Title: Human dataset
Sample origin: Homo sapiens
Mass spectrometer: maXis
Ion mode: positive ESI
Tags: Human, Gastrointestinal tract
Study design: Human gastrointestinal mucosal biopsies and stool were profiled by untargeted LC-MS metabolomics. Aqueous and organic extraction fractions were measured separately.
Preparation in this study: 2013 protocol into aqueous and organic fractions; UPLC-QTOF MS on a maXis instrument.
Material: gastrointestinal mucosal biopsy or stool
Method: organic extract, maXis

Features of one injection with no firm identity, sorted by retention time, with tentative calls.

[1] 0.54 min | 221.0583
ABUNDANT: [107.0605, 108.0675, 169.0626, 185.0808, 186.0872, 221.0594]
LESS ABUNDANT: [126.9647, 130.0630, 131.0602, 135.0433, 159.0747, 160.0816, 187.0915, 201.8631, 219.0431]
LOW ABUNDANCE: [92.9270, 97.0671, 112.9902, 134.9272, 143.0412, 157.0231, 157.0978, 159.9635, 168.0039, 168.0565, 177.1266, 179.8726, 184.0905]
C10H10ClN4+; most likely C10H9ClN4 as [M+H]+. No structure assigned. (p = 0.82).
Assigned peaks: 107.0605 C6H7N2+ | 108.0675 C6H8N2+• | 112.9902 C4H2ClN2+ | 131.0602 C8H7N2+ (C2H3ClN2 lost) | 169.0626 C10H7N3+• | 185.0808 C10H9N4+ (HCl lost) | 221.0594 precursor
Structure candidates for C10H9ClN4 [M+H]+, most likely first: Cc1cc2cc3n(c2nn1)N=C(Cl)CC3 0.21 | not listed 0.79

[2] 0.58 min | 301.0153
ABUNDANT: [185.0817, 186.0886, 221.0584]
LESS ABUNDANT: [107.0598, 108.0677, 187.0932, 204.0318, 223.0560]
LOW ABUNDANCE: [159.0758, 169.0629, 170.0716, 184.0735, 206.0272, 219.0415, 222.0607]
Candidate ion formulas, none certain: C10H10ClN4O3S+ (score 0.16, explains 70%). Losses from the precursor: SO3 to 221.0584.

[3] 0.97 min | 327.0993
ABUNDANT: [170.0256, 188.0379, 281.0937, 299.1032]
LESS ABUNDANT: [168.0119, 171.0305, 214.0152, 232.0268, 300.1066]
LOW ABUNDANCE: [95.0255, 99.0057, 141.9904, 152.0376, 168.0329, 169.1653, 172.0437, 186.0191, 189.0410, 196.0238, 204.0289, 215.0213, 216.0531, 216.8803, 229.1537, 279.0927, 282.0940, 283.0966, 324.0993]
Losses from the precursor: CO to 299.1032, CH2O2 to 281.0937.

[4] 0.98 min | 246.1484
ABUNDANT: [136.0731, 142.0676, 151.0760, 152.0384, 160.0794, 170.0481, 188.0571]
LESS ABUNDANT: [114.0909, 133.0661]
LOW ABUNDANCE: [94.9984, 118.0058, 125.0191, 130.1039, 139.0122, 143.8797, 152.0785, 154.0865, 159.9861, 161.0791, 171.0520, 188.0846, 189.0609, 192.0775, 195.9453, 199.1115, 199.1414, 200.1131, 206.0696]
Small ions: 154.0865 C8H12NO2+.

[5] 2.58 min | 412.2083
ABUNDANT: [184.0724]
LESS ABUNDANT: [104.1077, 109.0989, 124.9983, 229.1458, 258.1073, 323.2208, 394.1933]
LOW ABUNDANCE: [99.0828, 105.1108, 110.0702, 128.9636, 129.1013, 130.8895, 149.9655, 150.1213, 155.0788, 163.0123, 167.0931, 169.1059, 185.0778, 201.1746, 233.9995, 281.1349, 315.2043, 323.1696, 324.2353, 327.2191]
C17H35NO8P+; most likely C17H34NO8P as [M+H]+. No structure assigned. Likely class: Glycerophospholipids. (p = 0.76).
Assigned peaks: 124.9983 C2H6O4P+ | 229.1458 C15H19NO+• | 258.1073 C8H21NO6P+
Structure candidates for C17H34NO8P [M+H]+, most likely first: CCCCCC(=O)OCC(COP(=O)([O-])OCC[N+](C)(C)C)OC(=O)CC 0.15 | CCCCCC(=O)OC(COC(=O)CC)COP(=O)([O-])OCC[N+](C)(C)C 0.11 | not listed 0.74

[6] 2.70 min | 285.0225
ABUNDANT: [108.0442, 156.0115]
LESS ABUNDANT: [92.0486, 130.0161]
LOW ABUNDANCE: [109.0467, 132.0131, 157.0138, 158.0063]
Tentatively Sulfachloropyridazine, Nc1ccc(S(=O)(=O)Nc2ccc(Cl)nn2)cc1 (C10H9ClN4O2S, [M+H]+). Likely class: Benzene and substituted derivatives. (p = 0.65).
Assigned peaks: 92.0486 C6H6N+ | 108.0442 C6H6NO+ | 130.0161 C4H5ClN3+ | 156.0115 C6H6NO2S+
Structure candidates for C10H9ClN4O2S [M+H]+, most likely first: Sulfachloropyridazine, Nc1ccc(S(=O)(=O)Nc2ccc(Cl)nn2)cc1 0.65 | Sulfaclozine, Nc1ccc(S(=O)(=O)Nc2cncc(Cl)n2)cc1 0.06 | not listed 0.29

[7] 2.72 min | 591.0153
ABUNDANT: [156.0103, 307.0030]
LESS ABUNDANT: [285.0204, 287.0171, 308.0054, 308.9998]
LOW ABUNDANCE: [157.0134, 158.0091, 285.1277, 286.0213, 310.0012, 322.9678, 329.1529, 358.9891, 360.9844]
Ion formula C20H18Cl2N8NaO4S2+; adduct and structure open.

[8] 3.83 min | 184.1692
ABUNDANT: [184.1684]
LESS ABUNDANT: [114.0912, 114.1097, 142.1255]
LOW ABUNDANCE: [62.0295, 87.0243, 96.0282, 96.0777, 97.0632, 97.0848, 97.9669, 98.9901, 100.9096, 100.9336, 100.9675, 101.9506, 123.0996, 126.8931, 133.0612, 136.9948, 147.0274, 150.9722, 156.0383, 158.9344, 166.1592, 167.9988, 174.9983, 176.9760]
C11H22NO+; most likely C11H21NO as [M+H]+. No structure assigned.

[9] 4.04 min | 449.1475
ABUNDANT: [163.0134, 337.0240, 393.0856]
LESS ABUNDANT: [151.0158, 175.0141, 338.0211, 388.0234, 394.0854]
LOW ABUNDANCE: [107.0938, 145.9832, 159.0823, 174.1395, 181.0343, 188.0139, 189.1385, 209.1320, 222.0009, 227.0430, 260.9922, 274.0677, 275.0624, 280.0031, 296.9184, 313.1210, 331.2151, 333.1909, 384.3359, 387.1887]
Candidate ion formulas, none certain: C20H25N4O6S+ (score 0.11, explains 69%). Losses from the precursor: C4H8 to 393.0856.

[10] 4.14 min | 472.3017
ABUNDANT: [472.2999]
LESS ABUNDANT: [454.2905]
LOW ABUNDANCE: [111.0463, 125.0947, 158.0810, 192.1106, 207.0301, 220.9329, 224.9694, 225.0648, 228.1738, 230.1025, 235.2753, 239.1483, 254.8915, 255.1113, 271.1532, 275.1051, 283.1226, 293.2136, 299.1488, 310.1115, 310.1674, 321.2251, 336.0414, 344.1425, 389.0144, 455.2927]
[M+Na]+ of C26H43NO5; a weak lead is Glycohyodeoxycholic acid, CC(CCC(=O)NCC(=O)O)C1CCC2C3CC(O)C4CC(O)CCC4(C)C3CCC12C or something close to it.

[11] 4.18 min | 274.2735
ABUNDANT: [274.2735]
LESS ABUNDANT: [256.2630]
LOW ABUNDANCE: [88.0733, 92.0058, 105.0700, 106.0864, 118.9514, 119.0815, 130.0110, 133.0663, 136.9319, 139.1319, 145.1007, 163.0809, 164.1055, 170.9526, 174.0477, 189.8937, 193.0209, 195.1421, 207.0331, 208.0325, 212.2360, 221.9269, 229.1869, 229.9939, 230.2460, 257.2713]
Ion formula C16H36NO2+; adduct and structure open.

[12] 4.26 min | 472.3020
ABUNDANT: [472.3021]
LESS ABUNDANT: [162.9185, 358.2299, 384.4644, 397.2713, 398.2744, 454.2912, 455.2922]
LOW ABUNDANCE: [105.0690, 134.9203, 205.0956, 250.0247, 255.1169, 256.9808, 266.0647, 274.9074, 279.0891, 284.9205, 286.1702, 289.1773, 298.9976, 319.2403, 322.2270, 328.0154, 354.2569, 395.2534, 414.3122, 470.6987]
[M+Na]+ of C26H43NO5; a weak lead is Glycohyodeoxycholic acid, CC(CCC(=O)NCC(=O)O)C1CCC2C3CC(O)C4CC(O)CCC4(C)C3CCC12C or something close to it.

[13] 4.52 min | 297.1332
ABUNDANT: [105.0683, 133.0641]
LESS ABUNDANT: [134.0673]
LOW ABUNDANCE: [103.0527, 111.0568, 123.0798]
C15H21O6+; most likely C15H20O6 as [M+H]+. No structure assigned. (p = 0.90).
Assigned peaks: 103.0527 C8H7+ | 105.0683 C8H9+ | 133.0641 C9H9O+

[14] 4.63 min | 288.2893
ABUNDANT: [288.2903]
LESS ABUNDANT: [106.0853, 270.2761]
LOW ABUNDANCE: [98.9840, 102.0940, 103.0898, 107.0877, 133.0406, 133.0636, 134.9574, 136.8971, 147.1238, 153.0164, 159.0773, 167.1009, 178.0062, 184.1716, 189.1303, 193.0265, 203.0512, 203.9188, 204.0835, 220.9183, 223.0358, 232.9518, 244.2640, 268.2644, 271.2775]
Ion formula C17H38NO2+; adduct and structure open.

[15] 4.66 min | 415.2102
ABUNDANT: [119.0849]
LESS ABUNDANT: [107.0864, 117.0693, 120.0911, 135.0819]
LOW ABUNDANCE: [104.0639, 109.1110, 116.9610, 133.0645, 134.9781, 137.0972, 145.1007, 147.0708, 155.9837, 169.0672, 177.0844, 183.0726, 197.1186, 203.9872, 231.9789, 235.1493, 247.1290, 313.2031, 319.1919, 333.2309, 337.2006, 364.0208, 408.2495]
Ion formula probably C22H32NaO6+. (p = 0.54).
Assigned peaks: 117.0693 C9H9+ | 119.0849 C9H11+ | 133.0645 C9H9O+ | 145.1007 C11H13+ | 337.2006 C19H29O5+ (C3H3NaO lost)

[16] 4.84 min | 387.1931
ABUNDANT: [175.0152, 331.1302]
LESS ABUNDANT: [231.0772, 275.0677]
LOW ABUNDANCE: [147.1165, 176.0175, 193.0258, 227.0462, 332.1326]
Ion formula probably C19H32O6P+. (p = 0.66).
Assigned peaks: 147.1165 C11H15+ | 175.0152 C6H8O4P+ | 227.0462 C10H12O4P+ | 231.0772 C10H16O4P+ | 275.0677 C11H16O6P+ | 331.1302 C15H24O6P+ (C4H8 lost)
Structure candidates for C19H31O6P [M+H]+, most likely first: CC(C)(C)c1ccc(OP2(=O)OCC(CO)(CO)CO2)c(C(C)(C)C)c1 (in silico) 0.18 | not listed 0.82

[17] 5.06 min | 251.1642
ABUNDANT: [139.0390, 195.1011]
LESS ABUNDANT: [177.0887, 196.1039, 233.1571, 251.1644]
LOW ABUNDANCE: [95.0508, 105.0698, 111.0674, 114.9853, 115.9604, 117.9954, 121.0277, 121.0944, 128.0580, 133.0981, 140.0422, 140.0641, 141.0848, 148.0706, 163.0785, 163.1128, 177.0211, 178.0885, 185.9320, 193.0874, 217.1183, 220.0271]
C15H23O3+; most likely C15H22O3 as [M+H]+. No structure assigned. A better scan would help confirm this. (p = 0.71).
Assigned peaks: 105.0698 C8H9+ | 121.0277 C7H5O2+ | 139.0390 C7H7O3+ | 195.1011 C11H15O3+ (C4H8 lost) | 251.1644 precursor

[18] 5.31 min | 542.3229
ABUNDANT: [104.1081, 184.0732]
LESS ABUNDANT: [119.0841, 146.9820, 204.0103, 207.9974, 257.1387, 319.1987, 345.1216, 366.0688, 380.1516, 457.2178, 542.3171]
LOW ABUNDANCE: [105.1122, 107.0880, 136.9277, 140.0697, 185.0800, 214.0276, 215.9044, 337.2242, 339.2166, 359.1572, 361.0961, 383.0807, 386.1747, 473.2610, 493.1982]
C28H49NO7P+; most likely C28H48NO7P as [M+H]+. No structure assigned.

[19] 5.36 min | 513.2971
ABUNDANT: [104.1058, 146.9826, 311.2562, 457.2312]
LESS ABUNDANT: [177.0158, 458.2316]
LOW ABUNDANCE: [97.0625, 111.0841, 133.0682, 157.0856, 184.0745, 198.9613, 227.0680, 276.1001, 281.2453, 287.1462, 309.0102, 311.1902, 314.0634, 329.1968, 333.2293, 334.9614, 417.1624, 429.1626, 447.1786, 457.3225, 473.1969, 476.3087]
Losses from the precursor: C4H8 to 457.2312. Small ions: 157.0856 C8H13O3+, 104.1058 C5H14NO+.
